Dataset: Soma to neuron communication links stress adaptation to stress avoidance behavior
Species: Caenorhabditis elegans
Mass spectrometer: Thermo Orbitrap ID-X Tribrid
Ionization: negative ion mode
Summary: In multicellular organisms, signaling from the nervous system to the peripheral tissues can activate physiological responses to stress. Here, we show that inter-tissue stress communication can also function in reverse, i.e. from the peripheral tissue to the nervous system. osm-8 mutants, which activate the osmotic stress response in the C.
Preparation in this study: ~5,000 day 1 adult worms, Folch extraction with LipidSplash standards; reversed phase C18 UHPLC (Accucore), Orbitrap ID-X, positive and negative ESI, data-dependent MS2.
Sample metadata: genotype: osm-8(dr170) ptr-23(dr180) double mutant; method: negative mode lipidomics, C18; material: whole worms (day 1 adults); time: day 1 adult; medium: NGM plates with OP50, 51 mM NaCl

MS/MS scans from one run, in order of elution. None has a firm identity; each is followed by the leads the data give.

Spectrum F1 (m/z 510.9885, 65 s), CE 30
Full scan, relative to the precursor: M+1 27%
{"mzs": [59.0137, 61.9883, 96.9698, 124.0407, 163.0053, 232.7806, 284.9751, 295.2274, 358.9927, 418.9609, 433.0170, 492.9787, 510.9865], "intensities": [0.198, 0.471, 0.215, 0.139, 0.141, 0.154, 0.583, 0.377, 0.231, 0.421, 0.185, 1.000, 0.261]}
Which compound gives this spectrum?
Reads as inorganic or metal-containing ion. A better scan would help confirm this.

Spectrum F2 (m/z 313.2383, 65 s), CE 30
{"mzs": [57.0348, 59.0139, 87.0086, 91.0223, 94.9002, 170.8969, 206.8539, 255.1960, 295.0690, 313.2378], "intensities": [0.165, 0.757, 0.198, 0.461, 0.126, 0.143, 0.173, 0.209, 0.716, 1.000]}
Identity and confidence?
Tentative composition C18H33O4-. A better scan would help confirm this. The spectrum may be mixed.

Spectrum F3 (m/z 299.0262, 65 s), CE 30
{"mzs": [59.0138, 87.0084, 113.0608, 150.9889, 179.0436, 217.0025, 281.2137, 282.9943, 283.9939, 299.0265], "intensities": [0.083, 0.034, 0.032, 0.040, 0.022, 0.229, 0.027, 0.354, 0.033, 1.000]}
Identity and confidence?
Unassigned.

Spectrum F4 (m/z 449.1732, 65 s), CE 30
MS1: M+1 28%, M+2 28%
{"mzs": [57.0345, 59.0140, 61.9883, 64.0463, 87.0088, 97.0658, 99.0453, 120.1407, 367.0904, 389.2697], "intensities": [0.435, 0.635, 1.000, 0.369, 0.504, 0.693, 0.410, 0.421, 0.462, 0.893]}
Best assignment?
Tentative composition C24H30ClO6-. This ion alone may not settle the call. Much of the strong signal is not assigned to this ion.

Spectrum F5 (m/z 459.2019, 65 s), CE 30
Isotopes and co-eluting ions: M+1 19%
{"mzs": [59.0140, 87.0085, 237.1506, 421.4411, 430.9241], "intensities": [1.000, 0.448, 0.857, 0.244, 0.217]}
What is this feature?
Assigned ions: 87.0085 C3H3O3-, 59.0140 C2H3O2-. Tentative composition C25H31O8-.

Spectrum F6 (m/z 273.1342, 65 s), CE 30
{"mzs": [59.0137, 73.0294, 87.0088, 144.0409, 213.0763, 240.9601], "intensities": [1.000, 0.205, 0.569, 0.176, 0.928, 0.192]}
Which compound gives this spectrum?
Candidate ion formulas, none certain: C13H21O6- (score 0.93, explains 79%). Top candidate: [M-H]- of C13H22O6. The spectrum may be mixed.

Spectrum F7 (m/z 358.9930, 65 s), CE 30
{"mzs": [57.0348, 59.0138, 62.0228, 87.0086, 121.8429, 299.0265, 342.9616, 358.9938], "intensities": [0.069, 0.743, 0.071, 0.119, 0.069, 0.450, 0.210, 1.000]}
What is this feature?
Candidate ion formulas, none certain: C13H12ClN2O4S2- (score 0.23, explains 83%). The spectrum may be mixed.

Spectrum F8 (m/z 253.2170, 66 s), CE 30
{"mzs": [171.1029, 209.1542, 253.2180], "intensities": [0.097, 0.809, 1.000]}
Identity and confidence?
Probably FA 16:1, C16H30O2, as [M-H]-. The spectrum may be mixed.

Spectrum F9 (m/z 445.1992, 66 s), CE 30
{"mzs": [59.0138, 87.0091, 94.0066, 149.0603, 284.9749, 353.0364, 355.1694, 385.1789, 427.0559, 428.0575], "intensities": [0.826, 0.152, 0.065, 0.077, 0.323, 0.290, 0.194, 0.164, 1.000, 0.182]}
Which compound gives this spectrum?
No confident match or formula. The spectrum may be mixed.

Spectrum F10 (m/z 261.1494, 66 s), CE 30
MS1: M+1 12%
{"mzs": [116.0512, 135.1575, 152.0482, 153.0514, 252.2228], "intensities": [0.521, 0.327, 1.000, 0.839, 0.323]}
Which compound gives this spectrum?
Composition C16H21O3-; not identified further. A better scan would help confirm this. Much of the strong signal is not assigned to this ion.

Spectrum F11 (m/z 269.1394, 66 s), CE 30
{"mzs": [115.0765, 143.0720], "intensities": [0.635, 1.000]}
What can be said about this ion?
Composition C14H21O5-; not identified further. A better scan would help confirm this. The spectrum may be mixed.

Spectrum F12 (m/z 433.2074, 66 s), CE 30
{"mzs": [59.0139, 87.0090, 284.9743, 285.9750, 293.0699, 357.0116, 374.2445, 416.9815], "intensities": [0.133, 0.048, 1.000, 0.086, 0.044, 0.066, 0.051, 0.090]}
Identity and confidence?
Tentative composition C20H33O10-. This ion alone may not settle the call. Much of the strong signal is not assigned to this ion. The spectrum may be mixed.

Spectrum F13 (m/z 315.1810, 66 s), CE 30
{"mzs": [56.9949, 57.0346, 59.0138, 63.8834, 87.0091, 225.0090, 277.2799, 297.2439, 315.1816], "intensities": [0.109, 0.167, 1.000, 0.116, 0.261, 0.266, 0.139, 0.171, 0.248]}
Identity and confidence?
Composition C16H27O6-; not identified further. A better scan would help confirm this. The spectrum may be mixed.

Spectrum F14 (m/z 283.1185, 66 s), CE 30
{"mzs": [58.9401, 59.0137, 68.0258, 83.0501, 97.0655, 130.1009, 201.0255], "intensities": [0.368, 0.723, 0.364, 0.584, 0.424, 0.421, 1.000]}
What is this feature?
Tentative composition C14H19O6-. A better scan would help confirm this. The spectrum may be mixed.

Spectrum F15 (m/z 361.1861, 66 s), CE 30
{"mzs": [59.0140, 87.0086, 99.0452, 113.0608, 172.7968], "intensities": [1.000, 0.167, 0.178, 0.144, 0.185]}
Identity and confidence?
Tentative composition C17H29O8-. The spectrum may be mixed.

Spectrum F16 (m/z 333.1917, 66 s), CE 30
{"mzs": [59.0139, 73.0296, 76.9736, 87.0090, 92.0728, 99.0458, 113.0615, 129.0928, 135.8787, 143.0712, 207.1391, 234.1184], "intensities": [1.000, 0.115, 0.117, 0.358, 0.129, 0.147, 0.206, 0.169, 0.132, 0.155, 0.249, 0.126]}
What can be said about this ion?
Candidate ion formulas, none certain: C16H29O7- (score 0.73, explains 51%). Under C16H29O7-: assigned ions: 207.1391 C13H19O2-, 143.0712 C7H11O3-, 129.0928 C7H13O2-, 113.0615 C6H9O2-, 87.0090 C3H3O3-, 59.0139 C2H3O2-. The spectrum may be mixed.

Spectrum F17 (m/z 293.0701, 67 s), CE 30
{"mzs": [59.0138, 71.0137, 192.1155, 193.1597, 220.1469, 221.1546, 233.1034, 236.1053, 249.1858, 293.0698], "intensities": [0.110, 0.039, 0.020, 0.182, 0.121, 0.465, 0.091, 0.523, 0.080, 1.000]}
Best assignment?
No annotation. The spectrum may be mixed.

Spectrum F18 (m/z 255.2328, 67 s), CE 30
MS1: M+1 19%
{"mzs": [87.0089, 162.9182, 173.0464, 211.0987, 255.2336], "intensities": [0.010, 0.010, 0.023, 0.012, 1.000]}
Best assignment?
Tentative composition C16H31O2-. A better scan would help confirm this.

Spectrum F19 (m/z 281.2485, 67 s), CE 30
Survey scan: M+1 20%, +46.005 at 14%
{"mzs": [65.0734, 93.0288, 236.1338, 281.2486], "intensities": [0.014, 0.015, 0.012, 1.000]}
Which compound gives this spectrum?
Tentative composition C18H33O2-. A better scan would help confirm this.

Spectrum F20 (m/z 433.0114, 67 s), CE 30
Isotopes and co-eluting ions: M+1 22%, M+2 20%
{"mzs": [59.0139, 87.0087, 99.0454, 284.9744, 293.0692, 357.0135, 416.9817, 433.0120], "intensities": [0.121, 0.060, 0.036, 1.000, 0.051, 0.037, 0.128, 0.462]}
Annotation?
Not annotated.

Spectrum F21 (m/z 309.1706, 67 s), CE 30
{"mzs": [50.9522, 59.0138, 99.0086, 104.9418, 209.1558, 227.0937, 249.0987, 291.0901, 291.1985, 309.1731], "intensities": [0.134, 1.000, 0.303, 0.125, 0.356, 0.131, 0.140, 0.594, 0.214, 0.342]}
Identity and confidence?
Tentative composition C17H25O5-. A better scan would help confirm this. The spectrum may be mixed.

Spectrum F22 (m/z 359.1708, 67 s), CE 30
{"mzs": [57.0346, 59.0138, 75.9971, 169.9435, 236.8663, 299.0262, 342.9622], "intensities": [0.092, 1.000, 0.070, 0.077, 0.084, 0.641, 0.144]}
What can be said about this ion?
Composition C17H27O8-; not identified further. A better scan would help confirm this. The spectrum may be mixed.

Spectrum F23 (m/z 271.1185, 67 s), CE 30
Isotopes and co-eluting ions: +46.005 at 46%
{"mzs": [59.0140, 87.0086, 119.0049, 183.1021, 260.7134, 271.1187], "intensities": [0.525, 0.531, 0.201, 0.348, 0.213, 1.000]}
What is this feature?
Tentative composition C13H19O6-.

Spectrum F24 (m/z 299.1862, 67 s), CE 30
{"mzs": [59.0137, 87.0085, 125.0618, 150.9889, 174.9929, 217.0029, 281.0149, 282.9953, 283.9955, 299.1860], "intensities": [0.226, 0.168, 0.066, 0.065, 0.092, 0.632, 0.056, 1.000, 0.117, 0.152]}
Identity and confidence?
Tentative composition C16H27O5-. This ion alone may not settle the call. The spectrum may be mixed.

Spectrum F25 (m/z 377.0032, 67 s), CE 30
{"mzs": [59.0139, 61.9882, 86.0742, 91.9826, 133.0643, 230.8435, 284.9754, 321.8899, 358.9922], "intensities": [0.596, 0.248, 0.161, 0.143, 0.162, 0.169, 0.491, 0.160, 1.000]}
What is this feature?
Mass differences fit H2O to 358.9922.
